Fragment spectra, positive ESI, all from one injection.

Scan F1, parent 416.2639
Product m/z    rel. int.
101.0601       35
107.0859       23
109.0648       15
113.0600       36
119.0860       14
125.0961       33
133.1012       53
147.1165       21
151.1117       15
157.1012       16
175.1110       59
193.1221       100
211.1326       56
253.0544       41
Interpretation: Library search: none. No formula scored well. Fragments with one fitting formula: 157.1012 C12H13+, 151.1117 C10H15O+, 147.1165 C11H15+, 133.1012 C10H13+, 125.0961 C8H13O+, 119.0860 C9H11+, 113.0600 C6H9O2+, 109.0648 C7H9O+, 107.0859 C8H11+, 101.0601 C5H9O2+. RT 252 s.

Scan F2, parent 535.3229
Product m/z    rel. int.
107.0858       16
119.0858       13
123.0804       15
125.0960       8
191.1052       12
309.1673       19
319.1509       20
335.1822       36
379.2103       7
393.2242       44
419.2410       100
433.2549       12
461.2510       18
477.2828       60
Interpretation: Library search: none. No formula scored well. Fragments with one fitting formula: 125.0960 C8H13O+, 123.0804 C8H11O+, 119.0858 C9H11+, 107.0858 C8H11+. RT 252 s.

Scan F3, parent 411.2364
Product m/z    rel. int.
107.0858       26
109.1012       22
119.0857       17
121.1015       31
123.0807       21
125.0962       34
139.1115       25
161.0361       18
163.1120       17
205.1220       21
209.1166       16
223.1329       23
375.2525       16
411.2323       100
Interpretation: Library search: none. No formula scored well. Fragments with one fitting formula: 163.1120 C11H15O+, 139.1115 C9H15O+, 125.0962 C8H13O+, 123.0807 C8H11O+, 119.0857 C9H11+, 109.1012 C8H13+, 107.0858 C8H11+. RT 253 s.

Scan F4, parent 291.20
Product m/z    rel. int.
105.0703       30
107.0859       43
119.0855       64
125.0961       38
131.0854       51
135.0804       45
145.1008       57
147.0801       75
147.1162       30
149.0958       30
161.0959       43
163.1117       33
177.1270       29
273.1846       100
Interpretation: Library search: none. No formula scored well. RT 253 s.

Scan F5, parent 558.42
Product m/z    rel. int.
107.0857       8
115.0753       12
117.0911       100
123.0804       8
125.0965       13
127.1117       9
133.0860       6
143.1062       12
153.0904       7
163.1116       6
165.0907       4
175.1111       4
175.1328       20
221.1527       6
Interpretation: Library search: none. No formula scored well. Fragments with one fitting formula: 163.1116 C11H15O+, 133.0860 C6H13O3+, 127.1117 C8H15O+, 125.0965 C8H13O+, 123.0804 C8H11O+, 117.0911 C6H13O2+, 115.0753 C6H11O2+, 107.0857 C8H11+. RT 253 s.

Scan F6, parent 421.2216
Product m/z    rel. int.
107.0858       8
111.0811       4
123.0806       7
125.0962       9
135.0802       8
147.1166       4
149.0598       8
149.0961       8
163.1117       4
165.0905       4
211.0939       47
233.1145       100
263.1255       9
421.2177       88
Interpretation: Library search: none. No formula scored well. Fragments with one fitting formula: 149.0961 C10H13O+, 135.0802 C9H11O+, 125.0962 C8H13O+, 123.0806 C8H11O+, 107.0858 C8H11+. RT 254 s.

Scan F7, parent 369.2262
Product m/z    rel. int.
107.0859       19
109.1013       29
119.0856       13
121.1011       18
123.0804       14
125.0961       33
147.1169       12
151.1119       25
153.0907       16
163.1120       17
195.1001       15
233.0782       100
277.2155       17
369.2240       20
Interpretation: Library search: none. No formula scored well. Fragments with one fitting formula: 163.1120 C11H15O+, 151.1119 C10H15O+, 147.1169 C11H15+, 125.0961 C8H13O+, 123.0804 C8H11O+, 119.0856 C9H11+, 109.1013 C8H13+, 107.0859 C8H11+. RT 254 s.

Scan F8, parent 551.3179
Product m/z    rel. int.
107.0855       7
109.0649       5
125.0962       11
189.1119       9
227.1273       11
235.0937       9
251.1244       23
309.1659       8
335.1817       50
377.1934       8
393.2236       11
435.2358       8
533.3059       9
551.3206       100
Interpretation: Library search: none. No formula scored well. Fragments with one fitting formula: 125.0962 C8H13O+, 109.0649 C7H9O+, 107.0855 C8H11+. RT 254 s.

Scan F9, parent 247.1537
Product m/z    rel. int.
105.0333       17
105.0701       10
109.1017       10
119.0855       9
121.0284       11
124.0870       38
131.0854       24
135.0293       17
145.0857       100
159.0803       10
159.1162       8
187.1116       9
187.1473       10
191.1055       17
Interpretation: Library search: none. No formula scored well. Fragments with one fitting formula: 145.0857 C7H13O3+, 124.0870 C6H10N3+, 109.1017 C8H13+. RT 254 s.

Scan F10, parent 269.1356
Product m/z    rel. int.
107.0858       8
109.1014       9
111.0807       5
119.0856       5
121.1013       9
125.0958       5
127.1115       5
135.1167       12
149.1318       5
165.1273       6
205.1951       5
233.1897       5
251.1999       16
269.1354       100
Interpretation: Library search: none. No formula scored well. Fragments with one fitting formula: 127.1115 C8H15O+, 125.0958 C8H13O+, 119.0856 C9H11+, 111.0807 C7H11O+, 109.1014 C8H13+, 107.0858 C8H11+. RT 254 s.

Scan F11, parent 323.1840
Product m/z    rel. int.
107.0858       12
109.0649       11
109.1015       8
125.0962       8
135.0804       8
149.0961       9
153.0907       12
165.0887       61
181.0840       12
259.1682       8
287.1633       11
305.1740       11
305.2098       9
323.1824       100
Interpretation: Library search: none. No formula scored well. Fragments with one fitting formula: 149.0961 C10H13O+, 135.0804 C9H11O+, 125.0962 C8H13O+, 109.1015 C8H13+, 109.0649 C7H9O+, 107.0858 C8H11+. RT 255 s.

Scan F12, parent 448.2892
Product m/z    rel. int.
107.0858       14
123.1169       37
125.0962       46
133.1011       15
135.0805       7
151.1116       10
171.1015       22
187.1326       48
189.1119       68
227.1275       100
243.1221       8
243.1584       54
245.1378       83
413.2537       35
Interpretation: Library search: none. No formula scored well. Fragments with one fitting formula: 171.1015 C9H15O3+, 151.1116 C10H15O+, 135.0805 C9H11O+, 133.1011 C10H13+, 125.0962 C8H13O+, 123.1169 C9H15+, 107.0858 C8H11+. RT 255 s.

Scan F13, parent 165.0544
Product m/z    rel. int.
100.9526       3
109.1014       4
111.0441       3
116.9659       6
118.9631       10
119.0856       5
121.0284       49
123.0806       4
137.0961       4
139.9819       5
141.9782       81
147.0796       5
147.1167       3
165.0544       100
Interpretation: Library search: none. No formula scored well. RT 255 s.

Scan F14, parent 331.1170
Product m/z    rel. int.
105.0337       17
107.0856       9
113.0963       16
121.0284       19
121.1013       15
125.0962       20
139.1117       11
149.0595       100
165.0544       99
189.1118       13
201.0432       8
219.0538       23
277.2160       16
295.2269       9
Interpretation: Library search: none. No formula scored well. Fragments with one fitting formula: 139.1117 C9H15O+, 125.0962 C8H13O+, 113.0963 C7H13O+, 107.0856 C8H11+. RT 255 s.

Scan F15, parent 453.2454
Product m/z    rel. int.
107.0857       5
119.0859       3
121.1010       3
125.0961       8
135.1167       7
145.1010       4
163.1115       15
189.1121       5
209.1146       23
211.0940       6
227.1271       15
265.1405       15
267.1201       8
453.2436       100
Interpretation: The ion at 227.1271 would be the monomer if this is a proton-bound dimer. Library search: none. No formula scored well. Fragments with one fitting formula: 163.1115 C11H15O+, 145.1010 C11H13+, 135.1167 C10H15+, 125.0961 C8H13O+, 119.0859 C9H11+, 107.0857 C8H11+. RT 255 s.

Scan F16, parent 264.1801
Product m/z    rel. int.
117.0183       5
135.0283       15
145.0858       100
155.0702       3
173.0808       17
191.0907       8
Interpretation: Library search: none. No formula scored well. Fragments with one fitting formula: 145.0858 C7H13O3+. RT 257 s.

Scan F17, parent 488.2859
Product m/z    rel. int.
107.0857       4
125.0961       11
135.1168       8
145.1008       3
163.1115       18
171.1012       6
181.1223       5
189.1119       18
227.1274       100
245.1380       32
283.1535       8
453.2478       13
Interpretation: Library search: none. No formula scored well. Fragments with one fitting formula: 163.1115 C11H15O+, 135.1168 C10H15+, 125.0961 C8H13O+. RT 258 s.

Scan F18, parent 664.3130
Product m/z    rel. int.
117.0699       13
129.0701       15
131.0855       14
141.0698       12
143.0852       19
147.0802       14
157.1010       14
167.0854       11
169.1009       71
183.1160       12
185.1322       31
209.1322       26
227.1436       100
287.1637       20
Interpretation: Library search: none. No formula scored well. Fragments with one fitting formula: 169.1009 C13H13+, 157.1010 C12H13+, 143.0852 C11H11+, 141.0698 C11H9+, 131.0855 C10H11+, 129.0701 C10H9+, 117.0699 C9H9+. RT 258 s.

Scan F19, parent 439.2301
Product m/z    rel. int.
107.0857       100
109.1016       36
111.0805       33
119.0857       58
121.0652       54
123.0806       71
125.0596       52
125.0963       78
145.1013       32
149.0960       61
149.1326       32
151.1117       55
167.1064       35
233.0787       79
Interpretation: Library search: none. No formula scored well. Fragments with one fitting formula: 151.1117 C10H15O+, 149.1326 C11H17+, 149.0960 C10H13O+, 145.1013 C11H13+, 125.0963 C8H13O+, 125.0596 C7H9O2+, 123.0806 C8H11O+, 121.0652 C8H9O+, 119.0857 C9H11+, 111.0805 C7H11O+, 109.1016 C8H13+, 107.0857 C8H11+. RT 258 s.

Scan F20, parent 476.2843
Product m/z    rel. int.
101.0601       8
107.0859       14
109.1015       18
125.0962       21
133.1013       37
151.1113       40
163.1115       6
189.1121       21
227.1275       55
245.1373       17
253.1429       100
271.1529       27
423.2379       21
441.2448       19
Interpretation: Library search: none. No formula scored well. Fragments with one fitting formula: 163.1115 C11H15O+, 133.1013 C10H13+, 125.0962 C8H13O+, 109.1015 C8H13+, 107.0859 C8H11+, 101.0601 C5H9O2+. RT 258 s.

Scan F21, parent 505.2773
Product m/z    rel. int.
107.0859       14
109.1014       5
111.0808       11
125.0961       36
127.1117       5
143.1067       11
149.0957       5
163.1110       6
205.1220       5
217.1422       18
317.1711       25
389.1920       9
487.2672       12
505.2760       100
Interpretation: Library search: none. No formula scored well. Fragments with one fitting formula: 143.1067 C8H15O2+, 127.1117 C8H15O+, 125.0961 C8H13O+, 111.0808 C7H11O+, 109.1014 C8H13+, 107.0859 C8H11+. RT 258 s.

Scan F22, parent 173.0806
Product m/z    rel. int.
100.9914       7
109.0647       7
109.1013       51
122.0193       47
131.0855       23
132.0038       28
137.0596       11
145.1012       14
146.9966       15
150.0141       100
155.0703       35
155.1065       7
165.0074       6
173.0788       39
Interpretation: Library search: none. No formula scored well. Fragments with one fitting formula: 155.0703 C8H11O3+, 109.0647 C7H9O+. RT 259 s.

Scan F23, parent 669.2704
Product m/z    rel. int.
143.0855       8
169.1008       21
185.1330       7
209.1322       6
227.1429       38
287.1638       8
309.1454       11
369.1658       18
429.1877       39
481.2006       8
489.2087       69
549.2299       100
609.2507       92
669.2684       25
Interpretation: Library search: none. No formula scored well. Fragments with one fitting formula: 169.1008 C13H13+, 143.0855 C11H11+. RT 259 s.

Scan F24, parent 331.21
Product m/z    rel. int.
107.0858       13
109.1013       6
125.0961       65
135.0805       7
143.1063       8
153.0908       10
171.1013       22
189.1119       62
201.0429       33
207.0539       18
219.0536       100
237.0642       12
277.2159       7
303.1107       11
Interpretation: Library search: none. No formula scored well. Fragments with one fitting formula: 171.1013 C9H15O3+, 135.0805 C9H11O+, 125.0961 C8H13O+, 109.1013 C8H13+, 107.0858 C8H11+. RT 259 s.

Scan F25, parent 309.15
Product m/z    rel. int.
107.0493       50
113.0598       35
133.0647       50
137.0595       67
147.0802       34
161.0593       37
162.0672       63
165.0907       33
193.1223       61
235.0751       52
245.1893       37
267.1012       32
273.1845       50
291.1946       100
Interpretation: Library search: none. No formula scored well. Fragments with one fitting formula: 113.0598 C6H9O2+, 107.0493 C7H7O+. RT 259 s.

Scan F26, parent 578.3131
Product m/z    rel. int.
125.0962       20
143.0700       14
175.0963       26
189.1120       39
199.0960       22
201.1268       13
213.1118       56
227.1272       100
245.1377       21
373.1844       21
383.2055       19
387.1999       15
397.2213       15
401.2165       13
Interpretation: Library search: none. No formula scored well. Fragments with one fitting formula: 143.0700 C7H11O3+, 125.0962 C8H13O+. RT 260 s.

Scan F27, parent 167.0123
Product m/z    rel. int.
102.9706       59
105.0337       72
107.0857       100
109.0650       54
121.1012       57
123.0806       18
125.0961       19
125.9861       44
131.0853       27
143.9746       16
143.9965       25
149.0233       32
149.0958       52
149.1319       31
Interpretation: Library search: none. No formula scored well. RT 260 s.

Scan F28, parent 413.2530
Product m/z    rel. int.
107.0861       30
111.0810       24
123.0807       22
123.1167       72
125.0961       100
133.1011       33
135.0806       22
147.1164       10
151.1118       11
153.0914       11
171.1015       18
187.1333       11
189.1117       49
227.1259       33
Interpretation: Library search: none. No formula scored well. Fragments with one fitting formula: 171.1015 C9H15O3+, 153.0914 C9H13O2+, 151.1118 C10H15O+, 147.1164 C11H15+, 135.0806 C9H11O+, 133.1011 C10H13+, 125.0961 C8H13O+, 123.1167 C9H15+, 123.0807 C8H11O+, 111.0810 C7H11O+, 107.0861 C8H11+. RT 261 s.

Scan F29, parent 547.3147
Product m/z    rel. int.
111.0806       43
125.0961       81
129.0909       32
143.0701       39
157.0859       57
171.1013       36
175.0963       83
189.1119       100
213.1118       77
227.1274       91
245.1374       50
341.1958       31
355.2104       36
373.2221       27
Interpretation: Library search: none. No formula scored well. Fragments with one fitting formula: 157.0859 C8H13O3+, 143.0701 C7H11O3+, 129.0909 C7H13O2+, 125.0961 C8H13O+, 111.0806 C7H11O+. RT 262 s.

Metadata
Organisms in the study include: Homo sapiens, Felis catus
Mass spectrometer: qExactive
Run details: method: C18 reversed phase, positive mode, QExactive, data-dependent MS/MS; extract: 70% methanol swab extract
Study: Fermentation Festival Samples GNPS
